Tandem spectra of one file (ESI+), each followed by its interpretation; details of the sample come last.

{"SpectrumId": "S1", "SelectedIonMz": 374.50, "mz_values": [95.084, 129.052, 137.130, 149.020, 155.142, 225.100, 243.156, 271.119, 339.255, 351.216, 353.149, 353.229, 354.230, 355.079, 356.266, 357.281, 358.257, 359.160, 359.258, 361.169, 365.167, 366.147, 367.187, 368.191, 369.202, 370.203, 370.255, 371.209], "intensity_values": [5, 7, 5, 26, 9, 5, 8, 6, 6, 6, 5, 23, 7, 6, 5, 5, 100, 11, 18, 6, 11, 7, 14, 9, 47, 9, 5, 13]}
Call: Likely siloxane background ion. This scan alone may not settle the call. (p = 0.93). RT = 745 s

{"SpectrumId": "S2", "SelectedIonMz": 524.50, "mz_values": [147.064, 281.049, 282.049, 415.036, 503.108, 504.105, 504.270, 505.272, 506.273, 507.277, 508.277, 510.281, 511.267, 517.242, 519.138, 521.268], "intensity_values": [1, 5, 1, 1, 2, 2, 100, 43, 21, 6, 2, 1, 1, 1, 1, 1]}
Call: Likely siloxane background ion. This scan alone may not settle the call. (p = 0.93). RT = 746 s

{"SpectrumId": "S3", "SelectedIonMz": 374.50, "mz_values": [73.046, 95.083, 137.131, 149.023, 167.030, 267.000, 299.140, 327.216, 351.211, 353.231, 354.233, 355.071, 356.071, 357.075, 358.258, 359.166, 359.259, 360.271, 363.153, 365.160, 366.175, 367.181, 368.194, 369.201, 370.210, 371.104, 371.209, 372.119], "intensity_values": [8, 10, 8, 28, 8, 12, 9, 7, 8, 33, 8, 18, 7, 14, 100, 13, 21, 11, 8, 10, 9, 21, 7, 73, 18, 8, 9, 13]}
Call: Likely siloxane background ion. This scan alone may not settle the call. (p = 0.93). RT = 746 s

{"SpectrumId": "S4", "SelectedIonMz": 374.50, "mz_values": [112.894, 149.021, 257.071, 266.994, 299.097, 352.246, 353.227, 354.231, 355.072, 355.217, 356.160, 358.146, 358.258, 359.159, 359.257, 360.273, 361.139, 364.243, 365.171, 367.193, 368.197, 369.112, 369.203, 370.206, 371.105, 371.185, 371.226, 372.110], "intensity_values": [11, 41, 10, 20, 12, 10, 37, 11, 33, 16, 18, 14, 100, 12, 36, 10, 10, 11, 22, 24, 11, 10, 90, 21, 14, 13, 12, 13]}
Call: Likely siloxane background ion. This scan alone may not settle the call. (p = 0.93). RT = 748 s

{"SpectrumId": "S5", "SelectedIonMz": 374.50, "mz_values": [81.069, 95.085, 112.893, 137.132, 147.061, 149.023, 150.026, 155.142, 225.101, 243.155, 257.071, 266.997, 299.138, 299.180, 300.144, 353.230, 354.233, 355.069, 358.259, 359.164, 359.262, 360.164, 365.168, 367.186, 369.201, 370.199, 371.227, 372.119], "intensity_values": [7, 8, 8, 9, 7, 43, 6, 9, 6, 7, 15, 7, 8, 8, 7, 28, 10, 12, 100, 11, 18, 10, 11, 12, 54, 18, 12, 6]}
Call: Likely siloxane background ion. This scan alone may not settle the call. (p = 0.93). RT = 745 s

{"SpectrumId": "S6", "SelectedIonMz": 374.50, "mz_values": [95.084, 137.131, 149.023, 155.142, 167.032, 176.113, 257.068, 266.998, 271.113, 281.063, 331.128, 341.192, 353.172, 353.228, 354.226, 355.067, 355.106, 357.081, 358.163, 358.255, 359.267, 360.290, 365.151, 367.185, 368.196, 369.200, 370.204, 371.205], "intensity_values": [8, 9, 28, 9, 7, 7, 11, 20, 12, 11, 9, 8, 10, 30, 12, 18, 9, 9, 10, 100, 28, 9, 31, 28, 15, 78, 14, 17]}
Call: Likely siloxane background ion. This scan alone may not settle the call. (p = 0.93). RT = 749 s

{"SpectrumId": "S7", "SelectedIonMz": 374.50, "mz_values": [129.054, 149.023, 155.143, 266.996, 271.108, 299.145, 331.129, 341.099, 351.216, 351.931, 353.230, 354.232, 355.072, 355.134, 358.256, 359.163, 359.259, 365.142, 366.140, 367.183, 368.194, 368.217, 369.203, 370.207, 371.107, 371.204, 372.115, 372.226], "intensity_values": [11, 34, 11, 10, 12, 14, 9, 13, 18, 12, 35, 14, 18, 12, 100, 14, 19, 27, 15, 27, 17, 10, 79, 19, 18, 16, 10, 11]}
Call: Likely siloxane background ion. This scan alone may not settle the call. (p = 0.93). RT = 750 s

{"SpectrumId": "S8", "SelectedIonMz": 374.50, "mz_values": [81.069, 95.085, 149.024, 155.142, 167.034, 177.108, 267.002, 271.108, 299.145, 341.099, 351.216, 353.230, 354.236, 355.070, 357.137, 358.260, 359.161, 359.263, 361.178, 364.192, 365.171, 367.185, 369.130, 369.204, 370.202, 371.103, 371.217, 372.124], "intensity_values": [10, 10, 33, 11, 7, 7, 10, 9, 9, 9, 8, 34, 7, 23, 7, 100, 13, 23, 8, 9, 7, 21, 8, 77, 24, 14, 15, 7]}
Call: Likely siloxane background ion. This scan alone may not settle the call. (p = 0.93). RT = 747 s

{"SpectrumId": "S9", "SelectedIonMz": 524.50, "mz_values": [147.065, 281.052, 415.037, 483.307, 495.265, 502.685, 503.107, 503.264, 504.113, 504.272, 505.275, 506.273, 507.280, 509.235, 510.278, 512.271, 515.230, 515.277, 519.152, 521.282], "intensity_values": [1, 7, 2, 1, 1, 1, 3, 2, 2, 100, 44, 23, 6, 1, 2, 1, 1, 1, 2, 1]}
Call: Likely siloxane background ion. This scan alone may not settle the call. (p = 0.93). RT = 749 s

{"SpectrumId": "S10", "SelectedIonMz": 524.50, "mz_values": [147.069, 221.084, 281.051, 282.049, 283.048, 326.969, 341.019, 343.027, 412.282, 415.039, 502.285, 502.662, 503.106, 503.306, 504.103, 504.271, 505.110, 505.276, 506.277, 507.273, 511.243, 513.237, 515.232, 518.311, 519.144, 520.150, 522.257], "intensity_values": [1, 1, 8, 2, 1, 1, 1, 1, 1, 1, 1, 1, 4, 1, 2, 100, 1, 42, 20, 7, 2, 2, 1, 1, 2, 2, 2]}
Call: Likely siloxane background ion. This scan alone may not settle the call. (p = 0.93). RT = 745 s

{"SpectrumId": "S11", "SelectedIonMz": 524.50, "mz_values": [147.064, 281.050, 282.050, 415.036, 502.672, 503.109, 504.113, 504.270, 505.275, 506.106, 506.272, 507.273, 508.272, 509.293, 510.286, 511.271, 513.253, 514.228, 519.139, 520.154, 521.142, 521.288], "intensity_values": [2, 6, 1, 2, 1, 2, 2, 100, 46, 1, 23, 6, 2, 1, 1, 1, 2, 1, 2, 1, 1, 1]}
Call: Likely siloxane background ion. This scan alone may not settle the call. (p = 0.93). RT = 747 s

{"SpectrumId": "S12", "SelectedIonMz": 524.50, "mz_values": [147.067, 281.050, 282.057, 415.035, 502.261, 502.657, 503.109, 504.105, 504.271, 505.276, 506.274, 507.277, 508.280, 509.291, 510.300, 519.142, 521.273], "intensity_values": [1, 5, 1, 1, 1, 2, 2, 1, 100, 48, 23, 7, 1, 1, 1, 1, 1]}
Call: Likely siloxane background ion. This scan alone may not settle the call. (p = 0.93). RT = 746 s

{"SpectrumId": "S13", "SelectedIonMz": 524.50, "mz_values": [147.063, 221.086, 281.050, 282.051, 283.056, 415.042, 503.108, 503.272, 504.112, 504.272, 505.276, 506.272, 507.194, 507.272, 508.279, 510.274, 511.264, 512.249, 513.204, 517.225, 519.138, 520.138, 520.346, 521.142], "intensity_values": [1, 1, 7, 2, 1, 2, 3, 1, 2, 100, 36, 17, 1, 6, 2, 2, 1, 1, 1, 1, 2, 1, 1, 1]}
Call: Likely siloxane background ion. This scan alone may not settle the call. (p = 0.93). RT = 748 s

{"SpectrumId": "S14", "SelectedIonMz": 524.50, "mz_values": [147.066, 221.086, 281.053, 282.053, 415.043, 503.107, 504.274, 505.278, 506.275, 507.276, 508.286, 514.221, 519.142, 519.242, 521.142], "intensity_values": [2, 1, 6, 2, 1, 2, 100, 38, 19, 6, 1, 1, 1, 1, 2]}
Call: Likely siloxane background ion. This scan alone may not settle the call. (p = 0.93). RT = 748 s

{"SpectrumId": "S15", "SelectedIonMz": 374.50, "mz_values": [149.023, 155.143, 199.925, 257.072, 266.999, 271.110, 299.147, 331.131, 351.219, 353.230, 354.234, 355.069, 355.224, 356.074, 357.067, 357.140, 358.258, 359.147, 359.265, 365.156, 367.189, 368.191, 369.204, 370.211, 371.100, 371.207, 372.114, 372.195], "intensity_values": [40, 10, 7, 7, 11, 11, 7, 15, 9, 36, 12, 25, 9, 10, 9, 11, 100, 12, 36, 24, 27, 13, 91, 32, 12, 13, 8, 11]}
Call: Likely siloxane background ion. This scan alone may not settle the call. (p = 0.93). RT = 748 s

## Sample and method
Source: Homo sapiens
MS platform: TripleTOF 5600+
Study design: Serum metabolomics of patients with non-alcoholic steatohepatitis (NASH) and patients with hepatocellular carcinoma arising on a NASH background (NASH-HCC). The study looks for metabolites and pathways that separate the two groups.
Sample metadata: material: serum; method: SWATH positive mode; clinical group: NASH with hepatocellular carcinoma
Dataset: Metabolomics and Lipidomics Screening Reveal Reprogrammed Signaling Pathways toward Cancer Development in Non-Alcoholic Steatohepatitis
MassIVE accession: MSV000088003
